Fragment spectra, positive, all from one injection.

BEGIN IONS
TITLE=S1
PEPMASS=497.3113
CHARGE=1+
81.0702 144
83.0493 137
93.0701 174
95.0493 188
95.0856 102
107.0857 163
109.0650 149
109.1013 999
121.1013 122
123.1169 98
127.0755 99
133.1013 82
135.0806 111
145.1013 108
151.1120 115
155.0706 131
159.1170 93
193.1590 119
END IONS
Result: Likely formula C27H44O8 ([M+H]+, ion C27H45O8+). Observed at 571 s.
Peak assignments: m/z 193.1590 C13H21O+; m/z 159.1170 C12H15+; m/z 155.0706 C8H11O3+; m/z 151.1120 C10H15O+; m/z 145.1013 C11H13+; m/z 135.0806 C9H11O+; m/z 133.1013 C10H13+; m/z 127.0755 C7H11O2+; m/z 123.1169 C9H15+; m/z 121.1013 C9H13+; m/z 109.1013 C8H13+; m/z 109.0650 C7H9O+; m/z 107.0857 C8H11+; m/z 95.0856 C7H11+; m/z 95.0493 C6H7O+; m/z 93.0701 C7H9+; m/z 83.0493 C5H7O+; m/z 81.0702 C6H9+

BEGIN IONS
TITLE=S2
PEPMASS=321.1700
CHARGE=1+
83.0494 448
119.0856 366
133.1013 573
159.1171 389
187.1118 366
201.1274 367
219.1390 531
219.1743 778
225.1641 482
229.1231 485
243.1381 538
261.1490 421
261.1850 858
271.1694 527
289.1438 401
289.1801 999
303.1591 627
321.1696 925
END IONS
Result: Ion formula C18H25O5+; adduct and structure open. Observed at 573 s.
Peak assignments: m/z 321.1696 C18H25O5+ (precursor); m/z 303.1591 C18H23O4+ (H2O lost); m/z 289.1438 C17H21O4+ (CH4O lost); m/z 261.1490 C16H21O3+ (C2H4O2 lost); m/z 243.1381 C16H19O2+ (C2H6O3 lost); m/z 229.1231 C15H17O2+ (C3H8O3 lost); m/z 225.1641 C17H21+ (CH4O5 lost); m/z 219.1743 C15H23O+; m/z 219.1390 C14H19O2+; m/z 201.1274 C14H17O+; m/z 187.1118 C13H15O+; m/z 159.1171 C12H15+; m/z 133.1013 C10H13+; m/z 119.0856 C9H11+; m/z 83.0494 C5H7O+

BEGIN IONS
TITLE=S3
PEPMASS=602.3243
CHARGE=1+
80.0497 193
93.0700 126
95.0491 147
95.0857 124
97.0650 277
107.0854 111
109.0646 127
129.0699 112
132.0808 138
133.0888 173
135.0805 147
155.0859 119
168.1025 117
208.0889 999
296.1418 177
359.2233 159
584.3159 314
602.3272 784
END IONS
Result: Fragments with one fitting formula: 168.1025 C9H14NO2+, 155.0859 C12H11+, 135.0805 C9H11O+, 132.0808 C9H10N+, 129.0699 C10H9+, 109.0646 C7H9O+, 107.0854 C8H11+, 97.0650 C6H9O+, 95.0857 C7H11+, 95.0491 C6H7O+, 93.0700 C7H9+, 80.0497 C5H6N+. Formula: undetermined. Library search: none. Observed at 573 s.

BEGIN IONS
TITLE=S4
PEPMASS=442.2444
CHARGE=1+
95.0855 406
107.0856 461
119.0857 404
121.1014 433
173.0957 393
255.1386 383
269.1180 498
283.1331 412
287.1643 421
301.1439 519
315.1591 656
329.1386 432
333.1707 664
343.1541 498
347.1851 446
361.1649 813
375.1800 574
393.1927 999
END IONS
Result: Likely formula C22H32O8 ([M+NH4]+, ion C22H36NO8+). Observed at 575 s.
Peak assignments: m/z 375.1800 C21H27O6+ (CH9NO2 lost); m/z 361.1649 C20H25O6+ (C2H11NO2 lost); m/z 347.1851 C20H27O5+ (C2H9NO3 lost); m/z 343.1541 C20H23O5+ (C2H13NO3 lost); m/z 333.1707 C19H25O5+; m/z 329.1386 C19H21O5+; m/z 315.1591 C19H23O4+; m/z 173.0957 C12H13O+; m/z 121.1014 C9H13+; m/z 119.0857 C9H11+; m/z 107.0856 C8H11+; m/z 95.0855 C7H11+

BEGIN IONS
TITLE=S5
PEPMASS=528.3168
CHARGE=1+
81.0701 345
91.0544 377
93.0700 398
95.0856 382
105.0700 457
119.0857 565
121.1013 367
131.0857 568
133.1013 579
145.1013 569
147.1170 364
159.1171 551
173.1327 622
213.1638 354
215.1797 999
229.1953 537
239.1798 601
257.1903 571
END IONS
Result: Ion formula probably C27H46NO9+. Observed at 575 s.
Peak assignments: m/z 257.1903 C18H25O+; m/z 239.1798 C18H23+; m/z 229.1953 C17H25+; m/z 215.1797 C16H23+; m/z 213.1638 C16H21+; m/z 173.1327 C13H17+; m/z 159.1171 C12H15+; m/z 147.1170 C11H15+; m/z 145.1013 C11H13+; m/z 133.1013 C10H13+; m/z 131.0857 C10H11+; m/z 121.1013 C9H13+; m/z 119.0857 C9H11+; m/z 105.0700 C8H9+; m/z 95.0856 C7H11+; m/z 93.0700 C7H9+; m/z 91.0544 C7H7+; m/z 81.0701 C6H9+

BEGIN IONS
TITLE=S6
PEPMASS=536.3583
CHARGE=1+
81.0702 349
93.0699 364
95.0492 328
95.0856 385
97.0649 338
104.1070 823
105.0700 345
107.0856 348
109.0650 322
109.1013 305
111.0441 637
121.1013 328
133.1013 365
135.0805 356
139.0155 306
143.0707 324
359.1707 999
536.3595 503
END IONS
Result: Ion formula probably C30H50NO7+. This scan alone may not settle the call. Observed at 576 s.
Peak assignments: m/z 536.3595 C30H50NO7+ (precursor); m/z 143.0707 C7H11O3+; m/z 135.0805 C9H11O+; m/z 133.1013 C10H13+; m/z 121.1013 C9H13+; m/z 111.0441 C6H7O2+; m/z 109.1013 C8H13+; m/z 109.0650 C7H9O+; m/z 107.0856 C8H11+; m/z 105.0700 C8H9+; m/z 104.1070 C5H14NO+; m/z 97.0649 C6H9O+; m/z 95.0856 C7H11+; m/z 95.0492 C6H7O+; m/z 93.0699 C7H9+; m/z 81.0702 C6H9+

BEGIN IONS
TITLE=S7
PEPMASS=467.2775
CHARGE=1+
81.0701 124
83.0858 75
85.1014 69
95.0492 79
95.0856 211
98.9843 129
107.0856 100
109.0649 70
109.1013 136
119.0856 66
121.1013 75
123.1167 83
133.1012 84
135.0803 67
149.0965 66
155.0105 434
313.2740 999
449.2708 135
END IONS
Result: Ion formula probably C22H44O8P+. Class: Glycerophospholipids. Observed at 578 s.
Peak assignments: m/z 313.2740 C19H37O3+; m/z 155.0105 C3H8O5P+; m/z 149.0965 C10H13O+; m/z 135.0803 C9H11O+; m/z 133.1012 C10H13+; m/z 123.1167 C9H15+; m/z 121.1013 C9H13+; m/z 119.0856 C9H11+; m/z 109.1013 C8H13+; m/z 109.0649 C7H9O+; m/z 107.0856 C8H11+; m/z 98.9843 H4O4P+; m/z 95.0856 C7H11+; m/z 95.0492 C6H7O+; m/z 85.1014 C6H13+; m/z 83.0858 C6H11+; m/z 81.0701 C6H9+

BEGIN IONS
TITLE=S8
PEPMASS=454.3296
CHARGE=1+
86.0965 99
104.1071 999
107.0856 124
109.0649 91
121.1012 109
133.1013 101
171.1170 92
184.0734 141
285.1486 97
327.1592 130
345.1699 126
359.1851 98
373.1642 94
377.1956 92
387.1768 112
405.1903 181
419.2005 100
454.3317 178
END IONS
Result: Tentatively the lipid LPC O-14:0 (C22H48NO6P, [M+H]+). This scan alone may not settle the call. Observed at 579 s.
Peak assignments: m/z 454.3317 C22H49NO6P+ (precursor); m/z 184.0734 C5H15NO4P+; m/z 171.1170 C13H15+; m/z 133.1013 C10H13+; m/z 121.1012 C9H13+; m/z 109.0649 C7H9O+; m/z 107.0856 C8H11+; m/z 104.1071 C5H14NO+; m/z 86.0965 C5H12N+

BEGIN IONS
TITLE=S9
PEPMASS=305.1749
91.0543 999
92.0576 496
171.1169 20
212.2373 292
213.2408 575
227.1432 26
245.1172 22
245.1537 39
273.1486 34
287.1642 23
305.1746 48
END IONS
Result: Ion formula probably C18H25O4+. Observed at 580 s.

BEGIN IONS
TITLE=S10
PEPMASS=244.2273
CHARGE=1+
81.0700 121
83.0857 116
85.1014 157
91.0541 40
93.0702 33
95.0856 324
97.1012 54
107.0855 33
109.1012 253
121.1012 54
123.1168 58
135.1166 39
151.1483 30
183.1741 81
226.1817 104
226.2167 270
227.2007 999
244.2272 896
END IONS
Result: [M+H]+ of C14H29NO2; probably N-lauroylethanolamine, CCCCCCCCCCCC(=O)NCCO or a near isomer. Class: Organonitrogen compounds. Observed at 581 s.
Peak assignments: m/z 244.2272 C14H30NO2+ (precursor); m/z 227.2007 C14H27O2+ (NH3 lost); m/z 226.2167 C14H28NO+ (H2O lost); m/z 183.1741 C12H23O+ (C2H7NO lost); m/z 123.1168 C9H15+; m/z 121.1012 C9H13+; m/z 109.1012 C8H13+; m/z 97.1012 C7H13+; m/z 95.0856 C7H11+; m/z 85.1014 C6H13+; m/z 83.0857 C6H11+; m/z 81.0700 C6H9+

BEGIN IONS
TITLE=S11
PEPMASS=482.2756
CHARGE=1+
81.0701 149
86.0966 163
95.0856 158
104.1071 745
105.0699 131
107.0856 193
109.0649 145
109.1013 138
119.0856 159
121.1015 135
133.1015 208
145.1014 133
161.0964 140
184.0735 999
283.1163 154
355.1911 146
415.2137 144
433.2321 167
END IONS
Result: Ranked ion formulas (unconfirmed): C25H40NO8+ (score 0.60, explains 87%). If C25H40NO8+: assigned ions: 355.1911 C22H27O4+, 161.0964 C11H13O+, 145.1014 C11H13+, 133.1015 C10H13+, 121.1015 C9H13+, 119.0856 C9H11+, 109.1013 C8H13+, 109.0649 C7H9O+, 107.0856 C8H11+, 105.0699 C8H9+, 95.0856 C7H11+, 81.0701 C6H9+. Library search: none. Observed at 585 s.

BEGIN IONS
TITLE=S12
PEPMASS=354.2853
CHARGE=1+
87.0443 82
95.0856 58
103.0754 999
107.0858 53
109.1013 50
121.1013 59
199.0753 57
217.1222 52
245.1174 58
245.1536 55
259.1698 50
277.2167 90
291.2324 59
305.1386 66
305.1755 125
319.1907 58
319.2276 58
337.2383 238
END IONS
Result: Ion formula probably C17H40NO6+. This spectrum alone may not be enough to confirm it. Observed at 587 s.
Ranked candidates for C17H36O6 [M+NH4]+: CCCCOCCOCCOCOCCOCCOCCCC, p=0.30; CC(C)COCCOCCOCOCCOCCOCC(C)C, p=0.08; other, p=0.62
Peak assignments: m/z 121.1013 C9H13+; m/z 109.1013 C8H13+; m/z 107.0858 C8H11+; m/z 103.0754 C5H11O2+; m/z 95.0856 C7H11+; m/z 87.0443 C4H7O2+

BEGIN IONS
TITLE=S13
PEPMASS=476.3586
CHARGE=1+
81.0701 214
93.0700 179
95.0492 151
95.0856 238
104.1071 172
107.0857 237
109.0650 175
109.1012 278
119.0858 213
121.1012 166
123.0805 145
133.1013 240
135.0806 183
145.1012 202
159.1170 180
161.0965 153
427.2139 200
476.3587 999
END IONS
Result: Ion formula probably C25H50NO7+. This scan alone may not settle the call. Observed at 588 s.
Ranked candidates for C25H49NO7 [M+H]+: CCCCCCCCCCCCCCC(=O)OCC(O)COC(OCC[N+](C)(C)C)C(=O)[O-], p=0.15; other, p=0.85
Peak assignments: m/z 476.3587 C25H50NO7+ (precursor); m/z 161.0965 C11H13O+; m/z 159.1170 C12H15+; m/z 145.1012 C11H13+; m/z 135.0806 C9H11O+; m/z 133.1013 C10H13+; m/z 123.0805 C8H11O+; m/z 121.1012 C9H13+; m/z 119.0858 C9H11+; m/z 109.1012 C8H13+; m/z 109.0650 C7H9O+; m/z 107.0857 C8H11+; m/z 104.1071 C5H14NO+; m/z 95.0856 C7H11+; m/z 95.0492 C6H7O+; m/z 93.0700 C7H9+; m/z 81.0701 C6H9+

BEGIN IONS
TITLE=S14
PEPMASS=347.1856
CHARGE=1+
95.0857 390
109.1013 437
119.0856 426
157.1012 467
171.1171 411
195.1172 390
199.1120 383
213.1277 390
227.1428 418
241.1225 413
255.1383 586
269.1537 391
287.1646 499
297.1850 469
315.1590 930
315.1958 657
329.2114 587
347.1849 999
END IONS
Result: Ion formula C20H27O5+; adduct and structure open. This scan alone may not settle the call. Observed at 590 s.
Peak assignments: m/z 347.1849 C20H27O5+ (precursor); m/z 315.1590 C19H23O4+ (CH4O lost); m/z 287.1646 C18H23O3+ (C2H4O2 lost); m/z 269.1537 C18H21O2+ (C2H6O3 lost); m/z 255.1383 C17H19O2+ (C3H8O3 lost); m/z 241.1225 C16H17O2+; m/z 227.1428 C16H19O+; m/z 213.1277 C15H17O+; m/z 199.1120 C14H15O+; m/z 195.1172 C15H15+; m/z 171.1171 C13H15+; m/z 157.1012 C12H13+; m/z 119.0856 C9H11+; m/z 109.1013 C8H13+; m/z 95.0857 C7H11+

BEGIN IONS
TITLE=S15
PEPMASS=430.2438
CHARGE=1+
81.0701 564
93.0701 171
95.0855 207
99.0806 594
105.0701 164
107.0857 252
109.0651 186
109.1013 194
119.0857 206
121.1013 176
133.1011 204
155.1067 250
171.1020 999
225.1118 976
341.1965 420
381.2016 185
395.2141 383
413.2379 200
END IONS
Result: Likely formula C21H32O8 ([M+NH4]+, ion C21H36NO8+). Observed at 592 s.
Peak assignments: m/z 341.1965 C18H29O6+ (C3H7NO2 lost); m/z 225.1118 C12H17O4+; m/z 171.1020 C9H15O3+; m/z 155.1067 C9H15O2+; m/z 133.1011 C10H13+; m/z 121.1013 C9H13+; m/z 119.0857 C9H11+; m/z 109.1013 C8H13+; m/z 109.0651 C7H9O+; m/z 107.0857 C8H11+; m/z 105.0701 C8H9+; m/z 99.0806 C6H11O+; m/z 95.0855 C7H11+; m/z 93.0701 C7H9+; m/z 81.0701 C6H9+

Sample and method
Source given for the study: Ocean Environmental Samples
MS platform: Q Exactive
Study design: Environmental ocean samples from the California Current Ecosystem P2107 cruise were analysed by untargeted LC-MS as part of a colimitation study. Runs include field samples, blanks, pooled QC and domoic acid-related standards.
Method: Q Exactive
Data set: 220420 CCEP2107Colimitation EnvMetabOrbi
